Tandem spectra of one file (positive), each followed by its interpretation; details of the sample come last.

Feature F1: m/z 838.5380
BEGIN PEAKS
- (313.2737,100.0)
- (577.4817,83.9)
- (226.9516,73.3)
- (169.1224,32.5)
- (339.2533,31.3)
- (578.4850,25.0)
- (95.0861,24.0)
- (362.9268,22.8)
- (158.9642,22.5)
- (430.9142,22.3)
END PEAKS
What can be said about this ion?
Low-mass fragments fit 95.0861 C7H11+. Retention 14.6 min.

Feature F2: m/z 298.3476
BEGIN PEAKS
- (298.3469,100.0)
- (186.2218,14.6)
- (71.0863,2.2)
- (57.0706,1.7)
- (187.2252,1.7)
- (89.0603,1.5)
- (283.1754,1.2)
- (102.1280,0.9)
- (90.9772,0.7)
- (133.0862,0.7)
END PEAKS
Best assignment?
Ion formula probably C20H44N+. Class: Organonitrogen compounds. Estimated probability 0.66. Retention 14.6 min.
Peaks: 298.3469 C20H44N+ (precursor) | 186.2218 C12H28N+ (C8H16 lost) | 102.1280 C6H16N+ (C14H28 lost) | 71.0863 C5H11+ | 57.0706 C4H9+

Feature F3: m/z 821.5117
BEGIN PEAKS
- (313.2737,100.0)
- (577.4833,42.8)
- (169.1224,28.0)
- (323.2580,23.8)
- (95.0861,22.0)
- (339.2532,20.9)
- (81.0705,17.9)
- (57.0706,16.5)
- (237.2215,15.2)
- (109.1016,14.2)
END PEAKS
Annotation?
Low-mass fragments fit 109.1016 C8H13+, 95.0861 C7H11+, 81.0705 C6H9+, 57.0706 C4H9+. Retention 14.6 min.

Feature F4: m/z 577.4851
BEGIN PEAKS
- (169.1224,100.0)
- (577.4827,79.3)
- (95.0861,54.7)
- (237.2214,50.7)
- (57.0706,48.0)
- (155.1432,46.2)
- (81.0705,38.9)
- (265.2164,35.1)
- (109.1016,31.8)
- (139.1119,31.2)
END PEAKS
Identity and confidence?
Ion formula probably C36H65O5+. Estimated probability 0.67. Retention 14.6 min.
Peaks: 577.4827 C36H65O5+ (precursor) | 265.2164 C17H29O2+ | 237.2214 C16H29O+ | 169.1224 C10H17O2+ | 155.1432 C10H19O+ | 139.1119 C9H15O+ | 109.1016 C8H13+ | 95.0861 C7H11+ | 81.0705 C6H9+ | 57.0706 C4H9+

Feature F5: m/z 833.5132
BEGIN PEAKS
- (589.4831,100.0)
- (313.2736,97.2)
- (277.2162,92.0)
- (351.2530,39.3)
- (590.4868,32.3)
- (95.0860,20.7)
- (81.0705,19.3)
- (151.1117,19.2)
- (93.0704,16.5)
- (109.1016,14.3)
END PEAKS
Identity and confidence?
Low-mass fragments fit 109.1016 C8H13+, 95.0860 C7H11+, 93.0704 C7H9+, 81.0705 C6H9+. Retention 14.6 min.

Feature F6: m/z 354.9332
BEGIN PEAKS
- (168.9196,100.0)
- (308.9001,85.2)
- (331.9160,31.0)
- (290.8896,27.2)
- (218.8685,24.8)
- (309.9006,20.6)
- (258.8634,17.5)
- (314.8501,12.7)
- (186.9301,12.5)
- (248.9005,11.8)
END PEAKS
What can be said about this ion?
Reads as inorganic or metal-containing ion. A better scan would help confirm this. Estimated probability 0.78. Retention 14.6 min.

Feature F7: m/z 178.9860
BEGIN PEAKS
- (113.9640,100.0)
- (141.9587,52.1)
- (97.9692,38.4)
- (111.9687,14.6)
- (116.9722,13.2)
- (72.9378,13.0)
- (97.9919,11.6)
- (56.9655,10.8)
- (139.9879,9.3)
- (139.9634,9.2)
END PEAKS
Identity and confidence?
Reads as inorganic or metal-containing ion. Estimated probability 0.80. Retention 14.7 min.

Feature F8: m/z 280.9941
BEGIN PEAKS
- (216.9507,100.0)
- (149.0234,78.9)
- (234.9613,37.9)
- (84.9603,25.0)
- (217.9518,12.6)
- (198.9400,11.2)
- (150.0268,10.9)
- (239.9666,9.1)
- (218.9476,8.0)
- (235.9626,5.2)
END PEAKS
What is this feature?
Reads as inorganic or metal-containing ion. Estimated probability 0.80. Retention 14.7 min.

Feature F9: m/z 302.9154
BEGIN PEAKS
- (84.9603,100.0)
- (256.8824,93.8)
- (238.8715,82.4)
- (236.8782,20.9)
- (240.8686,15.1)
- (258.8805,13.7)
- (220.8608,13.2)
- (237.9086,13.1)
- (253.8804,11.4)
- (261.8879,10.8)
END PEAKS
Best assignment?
Reads as inorganic or metal-containing ion. Estimated probability 0.80. Retention 14.7 min.

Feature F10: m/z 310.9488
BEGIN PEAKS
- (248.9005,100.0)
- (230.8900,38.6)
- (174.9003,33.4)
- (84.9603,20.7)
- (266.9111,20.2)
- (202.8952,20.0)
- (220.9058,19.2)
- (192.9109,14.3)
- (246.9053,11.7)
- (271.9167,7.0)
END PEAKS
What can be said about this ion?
Reads as inorganic or metal-containing ion. Estimated probability 0.65. Retention 14.7 min.

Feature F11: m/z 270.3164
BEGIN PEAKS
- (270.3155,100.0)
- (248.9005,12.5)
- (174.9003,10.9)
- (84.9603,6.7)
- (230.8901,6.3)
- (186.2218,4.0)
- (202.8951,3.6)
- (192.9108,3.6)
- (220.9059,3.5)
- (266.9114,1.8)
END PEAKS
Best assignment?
Ion formula probably C18H40N+. Retention 14.8 min.

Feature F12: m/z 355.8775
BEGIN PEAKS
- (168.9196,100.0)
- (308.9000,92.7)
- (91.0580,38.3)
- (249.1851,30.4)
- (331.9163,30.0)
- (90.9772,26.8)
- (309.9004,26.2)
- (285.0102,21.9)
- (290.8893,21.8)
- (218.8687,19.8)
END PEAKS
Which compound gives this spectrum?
Reads as inorganic or metal-containing ion. Estimated probability 0.80. Retention 14.8 min.

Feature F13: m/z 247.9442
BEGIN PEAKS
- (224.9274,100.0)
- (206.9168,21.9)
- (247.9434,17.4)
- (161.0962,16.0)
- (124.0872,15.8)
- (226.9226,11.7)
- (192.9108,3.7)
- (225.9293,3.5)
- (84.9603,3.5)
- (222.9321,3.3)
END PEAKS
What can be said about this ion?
Reads as inorganic or metal-containing ion. Estimated probability 0.80. Retention 14.8 min.

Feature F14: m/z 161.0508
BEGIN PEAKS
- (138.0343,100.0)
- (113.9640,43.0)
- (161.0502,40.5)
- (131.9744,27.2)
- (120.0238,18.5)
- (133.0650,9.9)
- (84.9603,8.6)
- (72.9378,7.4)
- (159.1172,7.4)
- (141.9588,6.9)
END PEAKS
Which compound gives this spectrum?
Unknown. Retention 14.9 min.

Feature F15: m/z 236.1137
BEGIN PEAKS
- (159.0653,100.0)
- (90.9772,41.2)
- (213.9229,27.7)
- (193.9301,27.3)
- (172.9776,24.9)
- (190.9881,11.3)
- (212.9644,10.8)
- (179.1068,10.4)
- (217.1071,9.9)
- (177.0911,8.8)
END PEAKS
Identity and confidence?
Tentatively triacetin, CC(=O)OCC(COC(C)=O)OC(C)=O or a related isomer (C9H14O6, [M+NH4]+). Retention 15.0 min.

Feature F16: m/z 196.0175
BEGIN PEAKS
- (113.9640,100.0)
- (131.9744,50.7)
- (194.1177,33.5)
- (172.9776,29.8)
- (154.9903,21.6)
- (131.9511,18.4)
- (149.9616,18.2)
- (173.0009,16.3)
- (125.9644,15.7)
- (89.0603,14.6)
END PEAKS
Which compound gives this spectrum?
Reads as inorganic or metal-containing ion. Estimated probability 0.80. Retention 15.1 min.

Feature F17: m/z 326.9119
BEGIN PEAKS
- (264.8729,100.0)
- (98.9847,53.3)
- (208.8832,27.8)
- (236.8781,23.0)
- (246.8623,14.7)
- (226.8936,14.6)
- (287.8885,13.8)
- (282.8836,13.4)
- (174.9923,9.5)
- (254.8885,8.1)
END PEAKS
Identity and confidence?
Reads as inorganic or metal-containing ion. Estimated probability 0.65. Retention 15.3 min.

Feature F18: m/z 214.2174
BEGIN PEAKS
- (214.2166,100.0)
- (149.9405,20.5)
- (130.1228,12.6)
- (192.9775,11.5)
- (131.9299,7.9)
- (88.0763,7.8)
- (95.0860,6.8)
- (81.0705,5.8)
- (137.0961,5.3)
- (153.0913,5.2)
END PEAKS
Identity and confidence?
C13H28NO+; most likely C13H27NO as [M+H]+. No structure assigned. Retention 15.9 min.

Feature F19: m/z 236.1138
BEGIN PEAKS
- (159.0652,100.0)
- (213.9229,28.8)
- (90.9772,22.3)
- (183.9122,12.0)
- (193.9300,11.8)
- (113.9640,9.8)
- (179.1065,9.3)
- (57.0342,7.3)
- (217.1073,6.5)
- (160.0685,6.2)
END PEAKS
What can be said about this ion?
Tentatively triacetin, CC(=O)OCC(COC(C)=O)OC(C)=O or a related isomer (C9H14O6, [M+NH4]+). Estimated probability 0.65. Retention 15.9 min.
Peaks: 159.0652 C7H11O4+ (C2H7NO2 lost) | 57.0342 C3H5O+ (C6H13NO5 lost)
Candidates for C9H14O6 [M+NH4]+, with the chance of each: triacetin, CC(=O)OCC(COC(C)=O)OC(C)=O 0.43 | something else 0.57

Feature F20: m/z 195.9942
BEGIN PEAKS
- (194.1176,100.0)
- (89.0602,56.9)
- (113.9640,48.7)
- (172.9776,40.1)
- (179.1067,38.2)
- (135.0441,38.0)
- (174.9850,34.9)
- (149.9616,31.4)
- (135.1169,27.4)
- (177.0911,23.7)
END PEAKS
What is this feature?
No annotation. Retention 15.9 min.

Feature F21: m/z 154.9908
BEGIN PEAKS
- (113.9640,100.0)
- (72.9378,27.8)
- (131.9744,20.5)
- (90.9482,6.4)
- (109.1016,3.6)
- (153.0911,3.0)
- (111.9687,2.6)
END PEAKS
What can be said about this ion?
Reads as inorganic or metal-containing ion. Estimated probability 0.80. Retention 15.9 min.

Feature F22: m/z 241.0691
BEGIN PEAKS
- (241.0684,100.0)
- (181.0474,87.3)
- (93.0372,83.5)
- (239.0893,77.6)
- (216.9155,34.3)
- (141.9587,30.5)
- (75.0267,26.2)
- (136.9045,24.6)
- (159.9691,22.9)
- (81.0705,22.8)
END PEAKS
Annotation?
Tentatively triacetin, CC(=O)OCC(COC(C)=O)OC(C)=O or a related isomer (C9H14O6, [M+Na]+). Retention 15.9 min.

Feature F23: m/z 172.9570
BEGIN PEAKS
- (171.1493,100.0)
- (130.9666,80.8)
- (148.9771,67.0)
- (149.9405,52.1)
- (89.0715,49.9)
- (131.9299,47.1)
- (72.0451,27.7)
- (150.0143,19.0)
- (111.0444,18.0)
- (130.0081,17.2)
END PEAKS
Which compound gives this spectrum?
Reads as inorganic or metal-containing ion. Estimated probability 0.80. Retention 15.9 min.

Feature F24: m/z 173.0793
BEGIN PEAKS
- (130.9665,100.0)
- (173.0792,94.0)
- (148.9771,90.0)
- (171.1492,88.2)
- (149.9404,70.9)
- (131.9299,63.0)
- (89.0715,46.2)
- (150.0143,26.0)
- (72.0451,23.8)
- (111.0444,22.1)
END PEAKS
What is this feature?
Ion formula probably C6H14NaO4+. The call may need more than this one scan. Much of the strong signal is not assigned to this ion. Retention 15.9 min.

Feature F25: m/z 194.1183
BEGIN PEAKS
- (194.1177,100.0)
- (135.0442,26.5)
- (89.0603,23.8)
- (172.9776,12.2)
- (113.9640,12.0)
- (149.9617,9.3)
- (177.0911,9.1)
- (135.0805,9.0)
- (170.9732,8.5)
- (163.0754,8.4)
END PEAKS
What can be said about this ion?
C11H16NO2+; most likely C11H15NO2 as [M+H]+. No structure assigned. Estimated probability 0.71. Retention 16.0 min.
Peaks: 194.1177 C11H16NO2+ (precursor) | 177.0911 C11H13O2+ (NH3 lost) | 163.0754 C10H11O2+ (CH5N lost) | 135.0805 C9H11O+ (C2H5NO lost) | 135.0442 C8H7O2+ (C3H9N lost)

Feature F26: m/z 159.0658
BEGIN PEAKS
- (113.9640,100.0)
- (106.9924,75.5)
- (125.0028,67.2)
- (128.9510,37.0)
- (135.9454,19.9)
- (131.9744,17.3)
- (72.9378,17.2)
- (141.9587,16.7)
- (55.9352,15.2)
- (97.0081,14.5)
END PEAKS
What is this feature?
Composition C7H11O4+; not identified further. May be an in-source fragment. Much of the strong signal is not assigned to this ion. Retention 16.0 min.

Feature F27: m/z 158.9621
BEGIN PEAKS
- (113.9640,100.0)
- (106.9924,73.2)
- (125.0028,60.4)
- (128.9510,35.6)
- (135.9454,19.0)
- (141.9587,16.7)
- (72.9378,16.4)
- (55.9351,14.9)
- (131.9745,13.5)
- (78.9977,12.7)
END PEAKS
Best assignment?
Reads as inorganic or metal-containing ion. Estimated probability 0.80. Retention 16.4 min.

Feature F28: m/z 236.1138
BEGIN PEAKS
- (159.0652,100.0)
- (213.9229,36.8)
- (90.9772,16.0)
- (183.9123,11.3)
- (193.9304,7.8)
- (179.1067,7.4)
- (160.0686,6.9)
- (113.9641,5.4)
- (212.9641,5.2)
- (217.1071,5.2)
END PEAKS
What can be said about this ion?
Tentatively triacetin, CC(=O)OCC(COC(C)=O)OC(C)=O or a related isomer (C9H14O6, [M+NH4]+). Estimated probability 0.65. Retention 16.7 min.
Peaks: 159.0652 C7H11O4+ (C2H7NO2 lost)
Candidates for C9H14O6 [M+NH4]+, with the chance of each: triacetin, CC(=O)OCC(COC(C)=O)OC(C)=O 0.43 | something else 0.57

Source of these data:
Listed for the study as a whole: Synechococcus, environmental samples
Mass spectrometer: Q Exactive HF-X
Study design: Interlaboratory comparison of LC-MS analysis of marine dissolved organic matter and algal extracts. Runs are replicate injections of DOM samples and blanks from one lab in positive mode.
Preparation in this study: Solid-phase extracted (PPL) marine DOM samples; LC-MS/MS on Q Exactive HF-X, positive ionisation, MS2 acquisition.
Method: positive mode, MS2, Q Exactive HF-X
Project: DOM Interlab-LCMS 2021 - lab 18
